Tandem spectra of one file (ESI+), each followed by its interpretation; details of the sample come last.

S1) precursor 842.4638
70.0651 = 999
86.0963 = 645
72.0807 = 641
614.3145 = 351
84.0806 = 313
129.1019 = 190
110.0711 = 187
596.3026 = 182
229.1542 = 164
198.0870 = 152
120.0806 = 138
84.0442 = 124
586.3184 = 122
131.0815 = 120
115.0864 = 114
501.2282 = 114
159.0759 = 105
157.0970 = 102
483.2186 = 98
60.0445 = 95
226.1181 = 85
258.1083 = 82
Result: Ion formula probably C37H64N9O13+. Estimated probability 0.56. Eluted at 4.3 min.

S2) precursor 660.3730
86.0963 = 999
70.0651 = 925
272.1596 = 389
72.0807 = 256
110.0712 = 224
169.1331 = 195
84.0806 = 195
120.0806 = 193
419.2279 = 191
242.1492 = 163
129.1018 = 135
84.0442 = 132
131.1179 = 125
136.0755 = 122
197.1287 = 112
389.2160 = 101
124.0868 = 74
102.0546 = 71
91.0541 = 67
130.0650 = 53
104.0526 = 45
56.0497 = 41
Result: Ion C32H50N7O8+, likely [M+H]+ of C32H49N7O8; structure open. Class: Polypeptides. Estimated probability 0.90. Eluted at 4.4 min.
Possible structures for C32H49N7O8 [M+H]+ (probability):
CC(C)CC(N)C(=O)NC(CCC(N)=O)C(=O)NC(Cc1ccccc1)C(=O)N1CCCC1C(=O)NC(C(=O)NCC(=O)O)C(C)C (in silico) (0.15)
none of these (0.85)

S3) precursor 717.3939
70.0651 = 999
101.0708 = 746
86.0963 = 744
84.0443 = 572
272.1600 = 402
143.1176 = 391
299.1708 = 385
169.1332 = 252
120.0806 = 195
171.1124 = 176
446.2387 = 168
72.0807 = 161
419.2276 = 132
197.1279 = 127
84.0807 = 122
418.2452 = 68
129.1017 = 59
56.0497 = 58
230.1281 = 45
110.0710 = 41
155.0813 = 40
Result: Ion C34H53N8O9+, likely [M+H]+ of C34H52N8O9; structure open. Estimated probability 0.73. Eluted at 4.4 min.

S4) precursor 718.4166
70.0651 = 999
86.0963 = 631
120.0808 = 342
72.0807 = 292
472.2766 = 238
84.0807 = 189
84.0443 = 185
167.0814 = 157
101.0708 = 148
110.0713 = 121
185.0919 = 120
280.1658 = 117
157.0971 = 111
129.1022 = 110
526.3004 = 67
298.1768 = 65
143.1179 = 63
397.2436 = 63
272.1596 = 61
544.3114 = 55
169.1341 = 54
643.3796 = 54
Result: Ion C35H56N7O9+, likely [M+H]+ of C35H55N7O9; structure open. Estimated probability 0.72. Eluted at 4.5 min.

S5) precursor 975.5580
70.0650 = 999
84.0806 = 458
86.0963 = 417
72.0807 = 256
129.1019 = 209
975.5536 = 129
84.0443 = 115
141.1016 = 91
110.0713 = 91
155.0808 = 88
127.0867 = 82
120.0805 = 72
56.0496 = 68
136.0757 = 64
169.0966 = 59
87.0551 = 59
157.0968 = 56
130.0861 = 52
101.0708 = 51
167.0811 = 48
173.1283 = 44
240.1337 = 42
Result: Small ions: 86.0963 C5H12N+, 84.0806 C5H10N+, 84.0443 C4H6NO+, 72.0807 C4H10N+, 70.0650 C4H8N+. Possible markers: 86.0963 (leucine or isoleucine immonium), 84.0806 (lysine or pipecolate immonium), 70.0650 (proline immonium). No confident formula. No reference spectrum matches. Eluted at 4.6 min.

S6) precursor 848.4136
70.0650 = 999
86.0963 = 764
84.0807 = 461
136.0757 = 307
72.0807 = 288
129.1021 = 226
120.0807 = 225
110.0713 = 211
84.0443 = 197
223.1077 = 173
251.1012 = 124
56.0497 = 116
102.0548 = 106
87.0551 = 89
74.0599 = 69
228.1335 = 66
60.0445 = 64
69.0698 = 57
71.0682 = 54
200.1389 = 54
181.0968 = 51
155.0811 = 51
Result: Small ions: 136.0757 C8H10NO+, 86.0963 C5H12N+, 84.0807 C5H10N+, 72.0807 C4H10N+, 70.0650 C4H8N+. Possible markers: 136.0757 (tyrosine immonium), 86.0963 (leucine or isoleucine immonium), 84.0807 (lysine or pipecolate immonium). No confident formula. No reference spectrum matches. Eluted at 4.7 min.

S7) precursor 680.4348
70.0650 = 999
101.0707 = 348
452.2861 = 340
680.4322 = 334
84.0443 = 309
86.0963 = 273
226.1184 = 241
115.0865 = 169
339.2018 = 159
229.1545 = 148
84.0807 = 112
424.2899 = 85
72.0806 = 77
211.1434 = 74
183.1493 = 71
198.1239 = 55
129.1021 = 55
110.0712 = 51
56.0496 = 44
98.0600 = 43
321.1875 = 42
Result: Small ions: 115.0865 C5H11N2O+, 101.0707 C4H9N2O+, 86.0963 C5H12N+, 84.0443 C4H6NO+, 70.0650 C4H8N+. Possible markers: 86.0963 (leucine or isoleucine immonium), 84.0443 (glutamate or glutamine fragment), 70.0650 (proline immonium). No confident formula. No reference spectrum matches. Eluted at 4.8 min.

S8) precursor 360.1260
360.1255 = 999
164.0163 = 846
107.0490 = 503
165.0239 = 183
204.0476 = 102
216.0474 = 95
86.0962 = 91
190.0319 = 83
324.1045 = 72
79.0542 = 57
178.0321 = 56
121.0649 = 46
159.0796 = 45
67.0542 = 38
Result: Ion formula probably C19H22NO4S+. Estimated probability 0.54. Eluted at 4.8 min.

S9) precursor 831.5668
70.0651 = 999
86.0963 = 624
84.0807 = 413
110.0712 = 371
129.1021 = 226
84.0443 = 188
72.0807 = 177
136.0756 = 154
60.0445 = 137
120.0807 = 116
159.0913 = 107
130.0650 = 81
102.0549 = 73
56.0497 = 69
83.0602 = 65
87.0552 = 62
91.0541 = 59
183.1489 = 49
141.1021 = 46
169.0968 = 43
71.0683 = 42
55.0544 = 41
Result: Small ions: 129.1021 C6H13N2O+, 110.0712 C5H8N3+, 86.0963 C5H12N+, 84.0807 C5H10N+, 70.0651 C4H8N+. Possible markers: 110.0712 (histidine immonium), 86.0963 (leucine or isoleucine immonium), 84.0807 (lysine or pipecolate immonium). No confident formula. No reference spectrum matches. Eluted at 4.8 min.

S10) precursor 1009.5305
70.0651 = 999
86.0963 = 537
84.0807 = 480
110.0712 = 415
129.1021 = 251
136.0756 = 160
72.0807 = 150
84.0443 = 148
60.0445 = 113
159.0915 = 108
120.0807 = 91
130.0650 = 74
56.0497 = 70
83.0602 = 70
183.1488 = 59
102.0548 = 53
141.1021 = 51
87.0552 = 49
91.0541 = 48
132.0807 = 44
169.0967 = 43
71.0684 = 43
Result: Ion formula probably C60H73N4O10+. This ion alone may not settle the call. Estimated probability 0.65. Eluted at 4.8 min.

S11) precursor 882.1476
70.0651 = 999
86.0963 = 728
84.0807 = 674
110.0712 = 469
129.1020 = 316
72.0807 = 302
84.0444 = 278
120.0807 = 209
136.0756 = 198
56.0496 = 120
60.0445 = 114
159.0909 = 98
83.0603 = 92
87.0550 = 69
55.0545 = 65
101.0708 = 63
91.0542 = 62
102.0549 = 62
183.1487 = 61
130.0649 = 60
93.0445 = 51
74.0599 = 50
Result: Small ions: 129.1020 C6H13N2O+, 110.0712 C5H8N3+, 86.0963 C5H12N+, 84.0807 C5H10N+, 70.0651 C4H8N+. Possible markers: 110.0712 (histidine immonium), 86.0963 (leucine or isoleucine immonium), 84.0807 (lysine or pipecolate immonium). No confident formula. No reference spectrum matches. Eluted at 4.8 min.

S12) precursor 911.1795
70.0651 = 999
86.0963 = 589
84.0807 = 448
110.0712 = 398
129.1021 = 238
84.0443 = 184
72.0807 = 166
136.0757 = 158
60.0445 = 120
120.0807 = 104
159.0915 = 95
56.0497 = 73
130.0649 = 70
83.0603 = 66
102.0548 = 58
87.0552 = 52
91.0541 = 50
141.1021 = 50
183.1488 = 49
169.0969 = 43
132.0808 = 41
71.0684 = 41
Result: Small ions: 129.1021 C6H13N2O+, 110.0712 C5H8N3+, 86.0963 C5H12N+, 84.0807 C5H10N+, 70.0651 C4H8N+. Possible markers: 110.0712 (histidine immonium), 86.0963 (leucine or isoleucine immonium), 84.0807 (lysine or pipecolate immonium). No confident formula. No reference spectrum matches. Eluted at 4.8 min.

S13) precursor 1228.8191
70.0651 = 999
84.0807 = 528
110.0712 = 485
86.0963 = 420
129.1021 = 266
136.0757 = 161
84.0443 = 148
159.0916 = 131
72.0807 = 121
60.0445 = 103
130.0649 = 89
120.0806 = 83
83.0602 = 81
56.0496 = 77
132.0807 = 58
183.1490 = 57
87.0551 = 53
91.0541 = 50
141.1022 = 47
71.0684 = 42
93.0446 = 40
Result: Small ions: 129.1021 C6H13N2O+, 110.0712 C5H8N3+, 86.0963 C5H12N+, 84.0807 C5H10N+, 70.0651 C4H8N+. Possible markers: 110.0712 (histidine immonium), 86.0963 (leucine or isoleucine immonium), 84.0807 (lysine or pipecolate immonium). No confident formula. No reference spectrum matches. Eluted at 4.8 min.

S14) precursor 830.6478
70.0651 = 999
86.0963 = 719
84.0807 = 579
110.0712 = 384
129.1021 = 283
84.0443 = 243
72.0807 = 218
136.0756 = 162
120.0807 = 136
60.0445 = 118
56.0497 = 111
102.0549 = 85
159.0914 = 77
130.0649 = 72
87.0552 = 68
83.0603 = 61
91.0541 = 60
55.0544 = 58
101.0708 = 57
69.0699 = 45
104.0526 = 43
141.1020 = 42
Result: Small ions: 129.1021 C6H13N2O+, 110.0712 C5H8N3+, 86.0963 C5H12N+, 84.0807 C5H10N+, 70.0651 C4H8N+. Possible markers: 110.0712 (histidine immonium), 86.0963 (leucine or isoleucine immonium), 84.0807 (lysine or pipecolate immonium). No confident formula. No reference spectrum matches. Eluted at 4.9 min.

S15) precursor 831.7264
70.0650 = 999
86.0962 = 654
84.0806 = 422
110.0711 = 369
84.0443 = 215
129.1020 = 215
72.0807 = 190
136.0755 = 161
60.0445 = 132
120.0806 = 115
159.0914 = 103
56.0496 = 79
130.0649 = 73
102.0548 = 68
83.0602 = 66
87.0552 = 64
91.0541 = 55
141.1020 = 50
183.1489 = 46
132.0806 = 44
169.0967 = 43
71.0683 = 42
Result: Small ions: 110.0711 C5H8N3+, 86.0962 C5H12N+, 84.0806 C5H10N+, 84.0443 C4H6NO+, 70.0650 C4H8N+. Possible markers: 110.0711 (histidine immonium), 86.0962 (leucine or isoleucine immonium), 84.0806 (lysine or pipecolate immonium). No confident formula. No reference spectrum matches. Eluted at 4.9 min.

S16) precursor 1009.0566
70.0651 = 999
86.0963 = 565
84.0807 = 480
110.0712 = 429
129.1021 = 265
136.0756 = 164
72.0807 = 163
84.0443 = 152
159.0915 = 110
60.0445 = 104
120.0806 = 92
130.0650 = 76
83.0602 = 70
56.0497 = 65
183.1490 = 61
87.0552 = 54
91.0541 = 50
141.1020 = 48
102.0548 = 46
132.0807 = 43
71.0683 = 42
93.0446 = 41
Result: Small ions: 129.1021 C6H13N2O+, 110.0712 C5H8N3+, 86.0963 C5H12N+, 84.0807 C5H10N+, 70.0651 C4H8N+. Possible markers: 110.0712 (histidine immonium), 86.0963 (leucine or isoleucine immonium), 84.0807 (lysine or pipecolate immonium). No confident formula. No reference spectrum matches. Eluted at 4.9 min.

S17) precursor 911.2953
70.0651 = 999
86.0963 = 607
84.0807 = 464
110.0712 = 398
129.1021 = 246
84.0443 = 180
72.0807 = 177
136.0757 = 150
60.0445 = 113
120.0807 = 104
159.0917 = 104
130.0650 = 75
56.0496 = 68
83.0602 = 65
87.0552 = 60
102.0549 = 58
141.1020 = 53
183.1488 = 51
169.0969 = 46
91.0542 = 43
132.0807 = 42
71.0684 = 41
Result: Small ions: 129.1021 C6H13N2O+, 110.0712 C5H8N3+, 86.0963 C5H12N+, 84.0807 C5H10N+, 70.0651 C4H8N+. Possible markers: 110.0712 (histidine immonium), 86.0963 (leucine or isoleucine immonium), 84.0807 (lysine or pipecolate immonium). No confident formula. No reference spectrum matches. Eluted at 4.9 min.

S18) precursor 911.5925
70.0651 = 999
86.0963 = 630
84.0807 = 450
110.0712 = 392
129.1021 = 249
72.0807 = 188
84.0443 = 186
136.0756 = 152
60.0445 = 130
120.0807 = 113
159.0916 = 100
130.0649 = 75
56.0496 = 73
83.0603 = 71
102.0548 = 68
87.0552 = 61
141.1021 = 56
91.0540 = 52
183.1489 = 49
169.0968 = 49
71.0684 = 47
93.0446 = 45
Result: Small ions: 129.1021 C6H13N2O+, 110.0712 C5H8N3+, 86.0963 C5H12N+, 84.0807 C5H10N+, 70.0651 C4H8N+. Possible markers: 110.0712 (histidine immonium), 86.0963 (leucine or isoleucine immonium), 84.0807 (lysine or pipecolate immonium). No confident formula. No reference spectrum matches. Eluted at 4.9 min.

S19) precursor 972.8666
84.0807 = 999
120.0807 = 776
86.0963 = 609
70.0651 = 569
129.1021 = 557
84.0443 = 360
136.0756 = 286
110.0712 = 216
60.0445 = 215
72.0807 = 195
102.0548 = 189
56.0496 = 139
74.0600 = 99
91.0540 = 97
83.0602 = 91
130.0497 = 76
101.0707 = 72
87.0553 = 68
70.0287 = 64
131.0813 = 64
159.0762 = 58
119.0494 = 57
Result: Small ions: 129.1021 C6H13N2O+, 120.0807 C8H10N+, 86.0963 C5H12N+, 84.0807 C5H10N+, 70.0651 C4H8N+. Possible markers: 120.0807 (phenylalanine immonium), 86.0963 (leucine or isoleucine immonium), 84.0807 (lysine or pipecolate immonium). No confident formula. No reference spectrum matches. Eluted at 4.9 min.

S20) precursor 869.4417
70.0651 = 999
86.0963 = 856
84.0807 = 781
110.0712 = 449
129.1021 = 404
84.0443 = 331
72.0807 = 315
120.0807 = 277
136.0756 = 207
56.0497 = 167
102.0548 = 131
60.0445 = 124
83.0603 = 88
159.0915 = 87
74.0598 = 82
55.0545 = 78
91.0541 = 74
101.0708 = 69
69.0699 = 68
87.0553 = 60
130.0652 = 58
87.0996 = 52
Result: Small ions: 129.1021 C6H13N2O+, 110.0712 C5H8N3+, 86.0963 C5H12N+, 84.0807 C5H10N+, 70.0651 C4H8N+. Possible markers: 110.0712 (histidine immonium), 86.0963 (leucine or isoleucine immonium), 84.0807 (lysine or pipecolate immonium). No confident formula. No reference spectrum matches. Eluted at 4.9 min.

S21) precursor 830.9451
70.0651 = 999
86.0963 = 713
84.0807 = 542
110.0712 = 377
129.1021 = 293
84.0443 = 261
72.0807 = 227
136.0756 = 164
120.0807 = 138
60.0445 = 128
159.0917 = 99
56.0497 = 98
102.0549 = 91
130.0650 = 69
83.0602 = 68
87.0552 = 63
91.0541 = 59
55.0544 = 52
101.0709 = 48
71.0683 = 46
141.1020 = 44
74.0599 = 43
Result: Small ions: 129.1021 C6H13N2O+, 110.0712 C5H8N3+, 86.0963 C5H12N+, 84.0807 C5H10N+, 70.0651 C4H8N+. Possible markers: 110.0712 (histidine immonium), 86.0963 (leucine or isoleucine immonium), 84.0807 (lysine or pipecolate immonium). No confident formula. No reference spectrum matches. Eluted at 4.9 min.

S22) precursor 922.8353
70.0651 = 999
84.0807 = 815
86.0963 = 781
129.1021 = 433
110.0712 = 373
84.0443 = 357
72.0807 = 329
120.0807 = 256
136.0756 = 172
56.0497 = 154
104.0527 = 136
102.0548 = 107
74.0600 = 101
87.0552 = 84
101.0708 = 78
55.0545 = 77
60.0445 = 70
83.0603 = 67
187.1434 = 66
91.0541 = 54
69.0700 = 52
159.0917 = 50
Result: Small ions: 129.1021 C6H13N2O+, 110.0712 C5H8N3+, 86.0963 C5H12N+, 84.0807 C5H10N+, 70.0651 C4H8N+. Possible markers: 110.0712 (histidine immonium), 86.0963 (leucine or isoleucine immonium), 84.0807 (lysine or pipecolate immonium). No confident formula. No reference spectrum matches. Eluted at 4.9 min.

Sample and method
Species: Mus musculus
Mass spectrometer: Q Exactive
Study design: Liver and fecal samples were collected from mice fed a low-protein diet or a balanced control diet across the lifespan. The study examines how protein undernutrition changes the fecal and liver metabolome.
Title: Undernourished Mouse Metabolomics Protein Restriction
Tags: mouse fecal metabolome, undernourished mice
